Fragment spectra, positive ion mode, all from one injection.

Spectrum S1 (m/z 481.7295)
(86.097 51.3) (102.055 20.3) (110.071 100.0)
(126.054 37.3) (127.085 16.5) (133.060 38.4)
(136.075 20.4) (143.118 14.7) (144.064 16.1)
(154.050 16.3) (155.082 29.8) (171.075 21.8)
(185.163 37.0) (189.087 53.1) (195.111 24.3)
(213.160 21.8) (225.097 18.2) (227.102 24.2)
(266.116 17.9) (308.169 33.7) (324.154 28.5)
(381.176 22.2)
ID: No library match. No confident formula. By mass alone: 110.071 C5H8N3+, 102.055 C4H8NO2+, 86.097 C5H12N+. Often a marker: 110.071 (histidine immonium), 86.097 (leucine or isoleucine immonium); isomers are possible. Retention time: 3.6 min.

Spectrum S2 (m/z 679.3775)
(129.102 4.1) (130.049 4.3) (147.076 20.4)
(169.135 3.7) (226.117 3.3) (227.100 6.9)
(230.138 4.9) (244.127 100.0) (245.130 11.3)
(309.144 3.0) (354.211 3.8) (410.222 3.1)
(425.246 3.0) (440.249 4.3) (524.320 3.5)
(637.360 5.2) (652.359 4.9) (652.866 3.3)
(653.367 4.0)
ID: Tentative composition C31H51N8O9+. This ion alone may not settle the call. Retention time: 3.6 min.
Fragment ions: m/z 129.102 C6H13N2O+ | m/z 147.076 C5H11N2O3+ | m/z 244.127 C5H18N5O6+ | m/z 440.249 C15H34N7O8+ | m/z 637.360 C30H49N6O9+ loss of CH2N2 | m/z 653.367 C29H49N8O9+ loss of C2H2

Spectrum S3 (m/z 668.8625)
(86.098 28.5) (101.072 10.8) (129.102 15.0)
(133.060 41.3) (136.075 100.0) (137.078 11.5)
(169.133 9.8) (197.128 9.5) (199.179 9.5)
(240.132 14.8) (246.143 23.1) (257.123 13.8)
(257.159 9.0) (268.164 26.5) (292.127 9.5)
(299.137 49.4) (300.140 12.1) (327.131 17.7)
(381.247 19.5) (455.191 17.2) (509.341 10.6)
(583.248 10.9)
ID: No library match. No confident formula. By mass alone: 101.072 C4H9N2O+, 86.098 C5H12N+. Often a marker: 86.098 (leucine or isoleucine immonium); isomers are possible. Retention time: 3.7 min.

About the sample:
Source given for the study: food metagenome
MS platform: maXis
Extract: ethanol
Material: food and beverage
Method: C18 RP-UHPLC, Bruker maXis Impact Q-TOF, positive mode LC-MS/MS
Title: Global Foodomics dataset 3500
Tags: food
MassIVE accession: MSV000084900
